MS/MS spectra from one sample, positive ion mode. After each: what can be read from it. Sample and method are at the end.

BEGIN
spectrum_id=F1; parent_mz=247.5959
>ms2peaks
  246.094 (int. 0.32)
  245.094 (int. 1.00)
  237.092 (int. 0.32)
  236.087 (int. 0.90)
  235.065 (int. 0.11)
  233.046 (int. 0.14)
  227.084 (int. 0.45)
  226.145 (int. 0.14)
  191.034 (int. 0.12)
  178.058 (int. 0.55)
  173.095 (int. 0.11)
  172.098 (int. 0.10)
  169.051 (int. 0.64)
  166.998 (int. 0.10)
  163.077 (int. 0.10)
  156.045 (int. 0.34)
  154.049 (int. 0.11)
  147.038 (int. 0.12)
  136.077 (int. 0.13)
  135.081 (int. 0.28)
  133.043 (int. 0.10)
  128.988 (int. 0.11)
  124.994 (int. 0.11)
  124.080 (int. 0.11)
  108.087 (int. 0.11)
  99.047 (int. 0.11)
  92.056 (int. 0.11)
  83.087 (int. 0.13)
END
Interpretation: Formula: undetermined. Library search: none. Observed at 326 s.

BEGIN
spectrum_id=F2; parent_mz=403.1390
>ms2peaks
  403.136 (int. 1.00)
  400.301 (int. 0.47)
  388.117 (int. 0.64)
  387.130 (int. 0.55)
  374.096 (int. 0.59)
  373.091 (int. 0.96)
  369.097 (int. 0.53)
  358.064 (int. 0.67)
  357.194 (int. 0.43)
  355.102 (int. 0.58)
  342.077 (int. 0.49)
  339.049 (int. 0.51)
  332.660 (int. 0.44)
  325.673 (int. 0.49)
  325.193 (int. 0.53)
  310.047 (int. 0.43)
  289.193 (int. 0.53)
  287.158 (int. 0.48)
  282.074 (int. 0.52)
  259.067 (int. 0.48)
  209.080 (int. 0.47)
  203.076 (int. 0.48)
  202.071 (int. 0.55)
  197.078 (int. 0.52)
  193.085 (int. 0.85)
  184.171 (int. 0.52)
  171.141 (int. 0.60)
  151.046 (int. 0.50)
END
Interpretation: Tentative composition C21H23O8+. Some main peaks are unassigned, so the spectrum may be mixed. Observed at 327 s.

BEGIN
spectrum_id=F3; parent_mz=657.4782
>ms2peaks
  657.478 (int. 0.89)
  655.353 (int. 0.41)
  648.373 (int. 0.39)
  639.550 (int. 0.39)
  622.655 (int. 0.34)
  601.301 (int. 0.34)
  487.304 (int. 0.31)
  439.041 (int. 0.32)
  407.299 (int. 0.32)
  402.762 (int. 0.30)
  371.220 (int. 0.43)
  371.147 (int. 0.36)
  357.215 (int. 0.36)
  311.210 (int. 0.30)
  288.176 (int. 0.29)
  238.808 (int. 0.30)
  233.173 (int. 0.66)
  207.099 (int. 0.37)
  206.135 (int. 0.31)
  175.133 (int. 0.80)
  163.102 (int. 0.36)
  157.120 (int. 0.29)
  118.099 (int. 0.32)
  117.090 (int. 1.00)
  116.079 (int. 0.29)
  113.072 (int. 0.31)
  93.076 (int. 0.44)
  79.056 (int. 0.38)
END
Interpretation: Tentative composition C33H69O12+. A better scan would help confirm this. Some main peaks are unassigned, so the spectrum may be mixed. Observed at 333 s.

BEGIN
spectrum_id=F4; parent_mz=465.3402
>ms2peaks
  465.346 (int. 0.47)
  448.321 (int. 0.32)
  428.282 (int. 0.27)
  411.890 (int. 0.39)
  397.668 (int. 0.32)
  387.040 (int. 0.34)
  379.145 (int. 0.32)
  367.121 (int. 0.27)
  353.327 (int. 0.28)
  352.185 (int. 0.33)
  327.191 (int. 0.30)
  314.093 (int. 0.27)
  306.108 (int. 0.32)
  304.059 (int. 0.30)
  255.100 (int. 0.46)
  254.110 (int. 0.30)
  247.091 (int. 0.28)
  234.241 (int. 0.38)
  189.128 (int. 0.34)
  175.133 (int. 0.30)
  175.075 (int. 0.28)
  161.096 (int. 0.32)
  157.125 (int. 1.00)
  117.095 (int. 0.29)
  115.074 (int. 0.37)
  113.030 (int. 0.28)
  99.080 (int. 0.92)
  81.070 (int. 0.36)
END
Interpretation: Tentative composition C24H49O8+. A better scan would help confirm this. Some main peaks are unassigned, so the spectrum may be mixed. Observed at 335 s.

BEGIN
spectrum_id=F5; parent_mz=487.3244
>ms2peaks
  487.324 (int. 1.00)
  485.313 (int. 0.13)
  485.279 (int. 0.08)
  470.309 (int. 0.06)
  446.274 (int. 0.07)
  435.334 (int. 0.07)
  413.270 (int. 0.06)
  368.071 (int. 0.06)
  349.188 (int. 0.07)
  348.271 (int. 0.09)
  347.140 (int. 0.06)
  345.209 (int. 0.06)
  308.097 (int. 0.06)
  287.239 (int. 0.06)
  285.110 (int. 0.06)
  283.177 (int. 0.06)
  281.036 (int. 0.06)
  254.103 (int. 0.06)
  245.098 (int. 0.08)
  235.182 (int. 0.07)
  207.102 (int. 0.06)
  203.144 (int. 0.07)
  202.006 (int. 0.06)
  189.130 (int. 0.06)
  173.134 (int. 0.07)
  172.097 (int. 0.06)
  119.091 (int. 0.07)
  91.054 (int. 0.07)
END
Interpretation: Tentative composition C24H48NaO8+. This ion alone may not settle the call. Observed at 336 s.

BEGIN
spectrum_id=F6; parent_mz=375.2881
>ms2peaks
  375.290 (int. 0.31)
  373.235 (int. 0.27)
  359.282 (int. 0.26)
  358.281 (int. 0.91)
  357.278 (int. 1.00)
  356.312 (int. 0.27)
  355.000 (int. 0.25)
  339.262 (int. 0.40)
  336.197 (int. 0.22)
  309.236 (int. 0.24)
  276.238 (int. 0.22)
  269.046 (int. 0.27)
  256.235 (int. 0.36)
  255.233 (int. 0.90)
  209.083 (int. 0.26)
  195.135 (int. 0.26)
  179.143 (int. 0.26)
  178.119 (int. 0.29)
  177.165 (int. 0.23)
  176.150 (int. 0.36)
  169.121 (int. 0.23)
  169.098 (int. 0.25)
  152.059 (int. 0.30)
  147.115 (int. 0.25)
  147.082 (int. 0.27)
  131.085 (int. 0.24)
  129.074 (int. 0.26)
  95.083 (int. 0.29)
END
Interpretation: Tentative composition C24H39O3+. A better scan would help confirm this. Some main peaks are unassigned, so the spectrum may be mixed. Observed at 337 s.

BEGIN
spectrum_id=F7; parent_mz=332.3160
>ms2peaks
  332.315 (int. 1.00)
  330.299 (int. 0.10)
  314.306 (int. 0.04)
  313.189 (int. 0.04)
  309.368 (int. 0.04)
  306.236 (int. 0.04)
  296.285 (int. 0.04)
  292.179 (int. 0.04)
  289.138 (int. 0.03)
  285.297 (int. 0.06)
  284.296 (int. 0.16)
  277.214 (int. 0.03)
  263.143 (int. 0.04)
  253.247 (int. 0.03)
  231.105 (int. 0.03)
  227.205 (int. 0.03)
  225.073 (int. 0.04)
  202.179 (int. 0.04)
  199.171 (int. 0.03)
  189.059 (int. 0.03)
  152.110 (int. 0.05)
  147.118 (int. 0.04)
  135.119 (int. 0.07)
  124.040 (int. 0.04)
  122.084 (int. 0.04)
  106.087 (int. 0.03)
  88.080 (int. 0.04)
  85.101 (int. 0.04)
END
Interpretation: Tentative composition C19H42NO3+. Observed at 343 s.

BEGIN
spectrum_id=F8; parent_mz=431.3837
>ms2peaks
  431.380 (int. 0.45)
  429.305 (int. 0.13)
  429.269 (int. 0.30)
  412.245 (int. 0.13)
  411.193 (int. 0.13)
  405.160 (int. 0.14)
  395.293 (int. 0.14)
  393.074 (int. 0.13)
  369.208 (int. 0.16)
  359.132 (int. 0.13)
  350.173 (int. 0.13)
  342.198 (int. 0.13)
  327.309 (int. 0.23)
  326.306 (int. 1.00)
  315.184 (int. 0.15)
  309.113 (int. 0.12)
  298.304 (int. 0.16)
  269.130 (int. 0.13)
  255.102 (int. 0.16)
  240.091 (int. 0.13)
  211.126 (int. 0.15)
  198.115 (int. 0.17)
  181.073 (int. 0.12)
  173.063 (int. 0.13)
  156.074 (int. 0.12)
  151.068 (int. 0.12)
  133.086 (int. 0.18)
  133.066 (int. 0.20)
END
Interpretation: By mass alone: 133.086 C6H13O3+. Possible markers: 133.086 (polyethylene glycol unit). Formula: undetermined. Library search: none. Observed at 344 s.

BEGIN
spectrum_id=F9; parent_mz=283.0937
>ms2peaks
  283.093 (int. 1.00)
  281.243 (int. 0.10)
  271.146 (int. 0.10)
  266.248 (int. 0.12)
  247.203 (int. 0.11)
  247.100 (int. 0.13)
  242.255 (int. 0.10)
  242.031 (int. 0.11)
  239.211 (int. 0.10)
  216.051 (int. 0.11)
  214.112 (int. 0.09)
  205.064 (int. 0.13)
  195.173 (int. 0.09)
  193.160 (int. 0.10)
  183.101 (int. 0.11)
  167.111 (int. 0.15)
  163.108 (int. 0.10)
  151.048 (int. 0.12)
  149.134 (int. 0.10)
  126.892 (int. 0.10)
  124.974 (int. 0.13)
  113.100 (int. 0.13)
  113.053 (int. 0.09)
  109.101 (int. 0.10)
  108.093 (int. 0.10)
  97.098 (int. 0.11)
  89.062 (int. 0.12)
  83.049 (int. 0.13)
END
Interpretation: Ion formula C15H16NaO4+; adduct and structure open. This ion alone may not settle the call. Observed at 345 s.

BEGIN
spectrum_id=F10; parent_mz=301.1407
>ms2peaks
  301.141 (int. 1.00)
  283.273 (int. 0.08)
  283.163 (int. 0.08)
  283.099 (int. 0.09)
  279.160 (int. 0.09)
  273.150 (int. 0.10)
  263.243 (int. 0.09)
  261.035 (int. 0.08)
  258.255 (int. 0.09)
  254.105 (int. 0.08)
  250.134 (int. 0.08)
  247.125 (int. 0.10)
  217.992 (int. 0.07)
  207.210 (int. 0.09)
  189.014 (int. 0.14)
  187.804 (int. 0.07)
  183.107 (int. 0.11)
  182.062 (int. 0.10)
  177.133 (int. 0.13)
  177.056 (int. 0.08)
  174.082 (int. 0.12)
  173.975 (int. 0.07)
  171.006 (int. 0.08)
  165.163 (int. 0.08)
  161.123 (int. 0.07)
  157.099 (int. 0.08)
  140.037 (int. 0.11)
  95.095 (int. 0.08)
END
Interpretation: Tentative composition C16H22NaO4+. Observed at 355 s.

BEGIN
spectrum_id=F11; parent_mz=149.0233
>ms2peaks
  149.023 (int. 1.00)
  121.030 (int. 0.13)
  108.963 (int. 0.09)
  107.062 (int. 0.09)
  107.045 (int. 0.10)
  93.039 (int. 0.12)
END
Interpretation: Tentative composition C8H5O3+. Observed at 355 s.

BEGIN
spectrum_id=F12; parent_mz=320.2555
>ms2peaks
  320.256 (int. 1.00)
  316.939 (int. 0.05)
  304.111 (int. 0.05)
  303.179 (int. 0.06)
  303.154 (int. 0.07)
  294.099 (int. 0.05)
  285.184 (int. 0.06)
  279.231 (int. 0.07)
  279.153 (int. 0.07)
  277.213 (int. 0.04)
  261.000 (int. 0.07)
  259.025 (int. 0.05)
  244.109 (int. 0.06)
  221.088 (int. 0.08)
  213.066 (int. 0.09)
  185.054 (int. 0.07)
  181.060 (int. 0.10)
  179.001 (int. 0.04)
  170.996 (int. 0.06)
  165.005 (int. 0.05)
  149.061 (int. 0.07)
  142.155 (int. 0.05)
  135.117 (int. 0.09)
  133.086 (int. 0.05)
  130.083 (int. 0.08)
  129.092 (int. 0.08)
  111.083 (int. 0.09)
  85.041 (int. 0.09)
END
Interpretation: By mass alone: 133.086 C6H13O3+, 129.092 C7H13O2+, 85.041 C3H5N2O+. Possible markers: 133.086 (polyethylene glycol unit). Formula: undetermined. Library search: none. Observed at 357 s.

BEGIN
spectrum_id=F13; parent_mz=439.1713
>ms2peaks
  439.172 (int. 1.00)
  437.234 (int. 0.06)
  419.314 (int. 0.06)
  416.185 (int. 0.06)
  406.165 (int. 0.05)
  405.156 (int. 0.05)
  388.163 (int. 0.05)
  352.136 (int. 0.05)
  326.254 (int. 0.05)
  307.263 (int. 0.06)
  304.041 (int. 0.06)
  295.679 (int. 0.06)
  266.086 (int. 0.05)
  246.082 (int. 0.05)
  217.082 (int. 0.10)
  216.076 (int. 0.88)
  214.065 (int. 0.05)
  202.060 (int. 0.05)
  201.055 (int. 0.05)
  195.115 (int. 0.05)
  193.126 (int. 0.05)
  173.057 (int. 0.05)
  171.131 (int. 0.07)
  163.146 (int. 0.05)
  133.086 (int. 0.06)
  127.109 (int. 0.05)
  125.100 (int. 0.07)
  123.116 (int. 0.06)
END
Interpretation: Tentative composition C23H28NaO7+. A better scan would help confirm this. Estimated probability 0.85. Observed at 359 s.
Peak assignments: 123.116 C9H15+; 133.086 C6H13O3+; 173.057 C9H10NaO2+; 201.055 C12H9O3+; 216.076 C11H13NaO3+•; 439.172 C23H28NaO7+ precursor
Structure candidates for C23H28O7 [M+Na]+, most likely first: C=CCc1cc(OC)c(OC(C)C(=O)c2cc(OC)c(OC)c(OC)c2)c(OC)c1 (12%); C=CCc1cc(OC)c(OC(C)C(O)c2ccc(OC(C)=O)c(OC)c2)c(OC)c1 (in silico) (8%); CC=Cc1cc(OC)c(OC(C)C(=O)c2cc(OC)c(OC)c(OC)c2)c(OC)c1 (6%); C=CCc1cc(OC)c(OC(C)C(=O)c2ccc(OCOC)c(OC)c2)c(OC)c1 (5%); not listed (69%)

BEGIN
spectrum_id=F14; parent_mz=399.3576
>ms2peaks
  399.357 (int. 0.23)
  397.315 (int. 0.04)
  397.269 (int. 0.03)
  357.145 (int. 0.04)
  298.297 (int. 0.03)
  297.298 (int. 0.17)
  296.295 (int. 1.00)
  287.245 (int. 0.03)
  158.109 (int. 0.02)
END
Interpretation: [M+H]+ of C23H46N2O3; probably pendecamaine, CCCCCCCCCCCCCCCC(=O)NCCC[N+](C)(C)CC(=O)[O-] or a near isomer. Likely class: Carboxylic acids and derivatives. Estimated probability 0.78. Observed at 360 s.
Peak assignments: 296.295 C19H38NO+; 399.357 C23H47N2O3+ precursor
Structure candidates for C23H46N2O3 [M+H]+, most likely first: pendecamaine, CCCCCCCCCCCCCCCC(=O)NCCC[N+](C)(C)CC(=O)[O-] (78%); not listed (22%)

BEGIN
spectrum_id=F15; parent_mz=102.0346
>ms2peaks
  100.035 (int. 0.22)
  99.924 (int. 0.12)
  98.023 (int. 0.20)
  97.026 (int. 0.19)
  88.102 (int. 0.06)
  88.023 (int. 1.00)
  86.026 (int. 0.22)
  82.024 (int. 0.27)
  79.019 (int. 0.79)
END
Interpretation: Formula: undetermined. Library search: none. Observed at 363 s.

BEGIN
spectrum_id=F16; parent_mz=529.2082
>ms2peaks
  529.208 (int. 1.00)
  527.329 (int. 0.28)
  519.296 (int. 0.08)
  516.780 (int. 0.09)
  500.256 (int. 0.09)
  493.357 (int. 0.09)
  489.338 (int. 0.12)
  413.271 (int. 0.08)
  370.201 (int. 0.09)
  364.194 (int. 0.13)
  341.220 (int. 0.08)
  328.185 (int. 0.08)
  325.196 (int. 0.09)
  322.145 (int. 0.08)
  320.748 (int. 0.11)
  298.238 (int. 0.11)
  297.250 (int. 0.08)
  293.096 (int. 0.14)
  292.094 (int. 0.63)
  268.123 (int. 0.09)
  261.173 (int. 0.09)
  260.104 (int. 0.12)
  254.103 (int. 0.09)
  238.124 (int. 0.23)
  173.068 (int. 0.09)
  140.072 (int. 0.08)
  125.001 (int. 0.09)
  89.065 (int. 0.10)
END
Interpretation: [M+Na]+ of C32H30N2O4, probably Asperphenamate, O=C(NC(COC(=O)C(Cc1ccccc1)NC(=O)c1ccccc1)Cc1ccccc1)c1ccccc1. Observed at 363 s.

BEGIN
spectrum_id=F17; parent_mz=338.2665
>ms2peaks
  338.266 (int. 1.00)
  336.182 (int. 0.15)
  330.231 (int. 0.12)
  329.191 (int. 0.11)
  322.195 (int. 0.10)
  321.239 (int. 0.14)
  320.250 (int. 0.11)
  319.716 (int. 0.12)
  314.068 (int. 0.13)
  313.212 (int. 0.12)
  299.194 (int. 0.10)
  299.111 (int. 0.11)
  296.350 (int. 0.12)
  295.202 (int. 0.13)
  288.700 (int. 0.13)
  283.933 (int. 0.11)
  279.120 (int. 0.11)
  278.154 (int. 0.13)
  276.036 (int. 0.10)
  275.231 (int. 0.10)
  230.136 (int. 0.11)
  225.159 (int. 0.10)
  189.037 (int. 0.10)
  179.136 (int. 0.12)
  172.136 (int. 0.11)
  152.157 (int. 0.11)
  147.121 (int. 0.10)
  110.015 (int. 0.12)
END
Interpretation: Ion formula C18H37NNaO3+; adduct and structure open. This ion alone may not settle the call. Some main peaks are unassigned, so the spectrum may be mixed. Observed at 370 s.

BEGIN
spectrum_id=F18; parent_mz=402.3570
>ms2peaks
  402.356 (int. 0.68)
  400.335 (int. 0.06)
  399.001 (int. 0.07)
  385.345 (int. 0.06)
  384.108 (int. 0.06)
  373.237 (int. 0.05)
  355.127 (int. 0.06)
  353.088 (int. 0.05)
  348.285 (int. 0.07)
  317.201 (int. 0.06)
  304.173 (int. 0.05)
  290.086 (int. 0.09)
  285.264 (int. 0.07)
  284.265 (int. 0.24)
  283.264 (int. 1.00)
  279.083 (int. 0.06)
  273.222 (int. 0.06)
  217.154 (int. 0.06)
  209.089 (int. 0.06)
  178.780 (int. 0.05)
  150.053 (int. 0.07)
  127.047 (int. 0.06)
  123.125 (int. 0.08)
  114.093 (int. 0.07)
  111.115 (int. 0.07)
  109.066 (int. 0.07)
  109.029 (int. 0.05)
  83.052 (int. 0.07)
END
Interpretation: [M]+ of C23H48NO4; a weak lead is 2-hexadecanoyloxyethyl-bis(2-hydroxyethyl)-methylazanium, CCCCCCCCCCCCCCCC(=O)OCC[N+](C)(CCO)CCO or something close to it. A better scan would help confirm this. Estimated probability 0.62. Observed at 370 s.
Peak assignments: 109.029 C6H5O2+; 283.264 C18H35O2+; 402.356 C23H48NO4+ precursor
Structure candidates, most likely first: 2-hexadecanoyloxyethyl-bis(2-hydroxyethyl)-methylazanium, CCCCCCCCCCCCCCCC(=O)OCC[N+](C)(CCO)CCO as [M]+ (62%); 2-[2-[2-(methylamino)ethoxy]ethoxy]ethyl hexadecanoate, CCCCCCCCCCCCCCCC(=O)OCCOCCOCCNC as [M+H]+ (3%); not listed (35%)

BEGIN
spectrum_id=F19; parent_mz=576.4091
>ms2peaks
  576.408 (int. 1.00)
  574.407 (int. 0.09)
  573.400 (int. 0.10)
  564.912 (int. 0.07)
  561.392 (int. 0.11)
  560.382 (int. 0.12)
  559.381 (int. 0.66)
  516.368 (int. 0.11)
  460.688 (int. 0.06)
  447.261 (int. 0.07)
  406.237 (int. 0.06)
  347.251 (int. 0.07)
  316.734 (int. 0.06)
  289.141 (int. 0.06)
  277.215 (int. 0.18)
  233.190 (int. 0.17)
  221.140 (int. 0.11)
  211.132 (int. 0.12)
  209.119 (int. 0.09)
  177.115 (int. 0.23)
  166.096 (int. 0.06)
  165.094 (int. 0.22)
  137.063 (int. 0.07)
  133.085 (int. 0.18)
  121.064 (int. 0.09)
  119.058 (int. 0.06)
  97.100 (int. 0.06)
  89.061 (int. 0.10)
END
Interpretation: Mass differences fit NH3 to 559.381. By mass alone: 97.100 C7H13+. Formula: undetermined. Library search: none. Observed at 384 s.

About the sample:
Organism or sample type: Homo sapiens
Acquired on: maXis
Preparation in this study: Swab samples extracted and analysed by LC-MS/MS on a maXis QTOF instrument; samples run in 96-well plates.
Run details: material: skin of right hand
Project: Amazon skin and environmental samples
